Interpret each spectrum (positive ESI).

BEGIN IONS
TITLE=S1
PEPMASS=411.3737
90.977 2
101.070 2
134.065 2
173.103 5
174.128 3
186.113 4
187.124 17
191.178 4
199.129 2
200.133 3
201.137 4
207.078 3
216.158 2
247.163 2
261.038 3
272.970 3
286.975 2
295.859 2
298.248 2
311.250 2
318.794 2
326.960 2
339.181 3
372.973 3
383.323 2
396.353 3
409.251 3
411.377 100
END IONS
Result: Small ions: 174.128 C12H16N+, 101.070 C4H9N2O+. Ranked ion formulas (unconfirmed): C28H47N2+ (score 0.11, explains 26%). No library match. RT = 619 s

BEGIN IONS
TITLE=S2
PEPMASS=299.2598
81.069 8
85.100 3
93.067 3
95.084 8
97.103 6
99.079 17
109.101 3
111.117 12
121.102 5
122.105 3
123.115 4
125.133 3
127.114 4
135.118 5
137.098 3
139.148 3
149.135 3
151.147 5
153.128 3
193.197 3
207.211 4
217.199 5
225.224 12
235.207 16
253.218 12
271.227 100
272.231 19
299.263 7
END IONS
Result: Losses from the precursor: C2H4 to 271.227, C2H6O to 253.218. C18H35O3+; most likely C18H34O3 as [M+H]+. No structure assigned. RT = 421 s

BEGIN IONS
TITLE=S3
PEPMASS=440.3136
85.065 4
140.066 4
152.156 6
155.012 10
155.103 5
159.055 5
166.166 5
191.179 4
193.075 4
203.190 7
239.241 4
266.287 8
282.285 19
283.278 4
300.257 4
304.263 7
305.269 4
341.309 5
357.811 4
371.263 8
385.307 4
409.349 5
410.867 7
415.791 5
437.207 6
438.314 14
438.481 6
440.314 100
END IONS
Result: Tentative composition C26H43NNaO3+. This ion alone may not settle the call. RT = 452 s

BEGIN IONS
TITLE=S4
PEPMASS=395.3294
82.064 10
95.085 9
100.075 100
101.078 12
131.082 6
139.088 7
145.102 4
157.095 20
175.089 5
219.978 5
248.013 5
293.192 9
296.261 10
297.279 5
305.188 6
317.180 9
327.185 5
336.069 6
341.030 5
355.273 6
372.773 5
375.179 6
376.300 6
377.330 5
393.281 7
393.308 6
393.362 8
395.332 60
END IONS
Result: Small ions: 95.085 C7H11+. Ranked ion formulas (unconfirmed): C23H43N2O3+ (score 0.09, explains 35%). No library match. RT = 408 s

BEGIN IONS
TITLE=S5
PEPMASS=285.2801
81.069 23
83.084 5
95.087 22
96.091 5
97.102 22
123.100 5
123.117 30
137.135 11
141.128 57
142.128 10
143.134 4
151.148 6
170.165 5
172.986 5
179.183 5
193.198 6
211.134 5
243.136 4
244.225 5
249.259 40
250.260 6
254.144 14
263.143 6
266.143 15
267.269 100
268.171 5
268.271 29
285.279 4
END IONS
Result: Losses from the precursor: H2O to 267.269, 2 H2O to 249.259. C18H37O2+; most likely C18H36O2 as [M+H]+. No structure assigned. RT = 405 s

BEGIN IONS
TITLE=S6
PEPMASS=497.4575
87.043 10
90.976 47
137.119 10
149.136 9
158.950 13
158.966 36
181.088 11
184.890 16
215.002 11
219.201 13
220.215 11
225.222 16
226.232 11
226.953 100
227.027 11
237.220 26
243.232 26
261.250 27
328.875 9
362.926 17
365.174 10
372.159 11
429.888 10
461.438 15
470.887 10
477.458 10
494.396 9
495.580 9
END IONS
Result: Losses from the precursor: 2 H2O to 461.438. Tentative composition C31H61O4+. Much of the strong signal is not assigned to this ion. RT = 579 s

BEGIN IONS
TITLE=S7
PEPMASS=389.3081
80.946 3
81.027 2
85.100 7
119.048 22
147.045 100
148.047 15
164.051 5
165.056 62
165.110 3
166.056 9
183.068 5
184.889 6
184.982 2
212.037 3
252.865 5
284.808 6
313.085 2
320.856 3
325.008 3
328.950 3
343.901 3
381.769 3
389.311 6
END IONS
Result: Tentative composition C25H41O3+. A better scan would help confirm this. RT = 508 s.
Possible structures for C25H40O3 [M+H]+ (probability): 3-(2-hexadecoxyphenyl)prop-2-enoic acid, CCCCCCCCCCCCCCCCOc1ccccc1C=CC(=O)O 11%; Hexadecyl 3-(4-hydroxyphenyl)prop-2-enoate, CCCCCCCCCCCCCCCCOC(=O)C=Cc1ccc(O)cc1 11%; 3-(4-hexadecoxyphenyl)prop-2-enoic acid, CCCCCCCCCCCCCCCCOc1ccc(C=CC(=O)O)cc1 7%; none of these 71%

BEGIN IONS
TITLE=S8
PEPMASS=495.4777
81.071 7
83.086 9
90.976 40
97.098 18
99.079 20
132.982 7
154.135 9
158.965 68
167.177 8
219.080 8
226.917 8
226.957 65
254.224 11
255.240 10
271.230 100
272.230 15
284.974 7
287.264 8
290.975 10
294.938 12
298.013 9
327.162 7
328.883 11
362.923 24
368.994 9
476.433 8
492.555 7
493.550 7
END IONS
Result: Tentative composition C32H63O3+. Much of the strong signal is not assigned to this ion. RT = 626 s

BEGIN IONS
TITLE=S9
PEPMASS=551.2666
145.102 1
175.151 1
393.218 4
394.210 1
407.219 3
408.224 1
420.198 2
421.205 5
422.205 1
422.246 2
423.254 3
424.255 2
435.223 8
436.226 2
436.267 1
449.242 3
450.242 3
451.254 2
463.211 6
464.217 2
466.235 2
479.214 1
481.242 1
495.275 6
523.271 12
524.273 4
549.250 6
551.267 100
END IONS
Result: Losses from the precursor: CO to 523.271. Small ions: 145.102 C11H13+. No confident formula. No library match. RT = 420 s

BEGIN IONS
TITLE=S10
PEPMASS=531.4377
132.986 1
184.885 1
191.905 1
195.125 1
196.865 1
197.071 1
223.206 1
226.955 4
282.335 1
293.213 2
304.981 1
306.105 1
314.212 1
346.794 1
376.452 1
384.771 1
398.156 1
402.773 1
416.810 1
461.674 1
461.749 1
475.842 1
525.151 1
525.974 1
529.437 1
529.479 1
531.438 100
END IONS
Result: Tentative composition C32H60NaO4+. This ion alone may not settle the call. RT = 533 s

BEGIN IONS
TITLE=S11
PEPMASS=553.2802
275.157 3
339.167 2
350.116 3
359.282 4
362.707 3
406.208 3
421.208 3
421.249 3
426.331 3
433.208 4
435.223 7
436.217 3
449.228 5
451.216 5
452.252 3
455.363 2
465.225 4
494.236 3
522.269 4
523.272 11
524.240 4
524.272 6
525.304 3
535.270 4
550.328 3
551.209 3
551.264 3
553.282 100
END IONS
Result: Losses from the precursor: H2O to 535.270, CH2O to 523.272. Ranked ion formulas (unconfirmed): C31H36F3N4O2+ (score 0.13, explains 83%). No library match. RT = 367 s

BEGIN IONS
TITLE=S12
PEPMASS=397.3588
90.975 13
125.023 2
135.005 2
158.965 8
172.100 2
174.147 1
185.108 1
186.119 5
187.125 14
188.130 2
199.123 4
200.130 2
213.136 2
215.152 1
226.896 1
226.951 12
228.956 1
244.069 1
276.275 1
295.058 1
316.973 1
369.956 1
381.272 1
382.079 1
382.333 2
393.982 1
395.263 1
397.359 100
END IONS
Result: Tentative composition C27H45N2+. A better scan would help confirm this. RT = 590 s

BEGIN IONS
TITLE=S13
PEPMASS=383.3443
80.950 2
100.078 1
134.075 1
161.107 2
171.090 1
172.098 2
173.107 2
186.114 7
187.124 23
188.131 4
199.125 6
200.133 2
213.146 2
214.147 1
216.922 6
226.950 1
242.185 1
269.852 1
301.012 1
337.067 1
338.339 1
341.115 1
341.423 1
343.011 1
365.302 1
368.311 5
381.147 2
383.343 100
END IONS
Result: Tentative composition C26H43N2+. A better scan would help confirm this. RT = 577 s

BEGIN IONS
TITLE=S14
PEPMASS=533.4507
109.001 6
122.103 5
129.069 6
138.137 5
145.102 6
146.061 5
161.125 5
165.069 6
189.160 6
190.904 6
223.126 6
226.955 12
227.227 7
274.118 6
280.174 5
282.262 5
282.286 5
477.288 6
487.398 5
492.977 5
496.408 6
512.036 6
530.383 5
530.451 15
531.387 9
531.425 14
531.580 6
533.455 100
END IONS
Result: Tentative composition C32H62NaO4+. This ion alone may not settle the call. RT = 526 s

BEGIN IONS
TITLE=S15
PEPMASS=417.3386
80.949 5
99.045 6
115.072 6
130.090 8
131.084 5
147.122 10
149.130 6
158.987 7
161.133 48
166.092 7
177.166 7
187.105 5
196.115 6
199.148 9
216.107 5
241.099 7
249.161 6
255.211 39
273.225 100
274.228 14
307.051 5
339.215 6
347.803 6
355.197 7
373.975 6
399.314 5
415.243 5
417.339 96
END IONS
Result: C27H45O3+; most likely C27H44O3 as [M+H]+. No structure assigned. RT = 465 s

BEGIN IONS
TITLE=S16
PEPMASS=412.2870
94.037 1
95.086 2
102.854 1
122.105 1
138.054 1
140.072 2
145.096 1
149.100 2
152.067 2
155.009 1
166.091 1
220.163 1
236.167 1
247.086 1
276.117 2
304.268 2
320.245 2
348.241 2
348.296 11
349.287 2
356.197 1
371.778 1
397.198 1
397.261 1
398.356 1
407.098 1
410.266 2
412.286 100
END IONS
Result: Small ions: 145.096 C6H13N2O2+, 95.086 C7H11+. No confident formula. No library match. RT = 367 s

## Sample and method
Sample origin: Homo sapiens
Instrument: impact
Sample: clinical group: healthy; material: feces; method: C18 reverse phase, ESI positive, Maxis Impact HD; extract: ethanol-water (9:1); time: day 18
Dataset: Malawi Legume Study
Tags: Stool, metabolomics
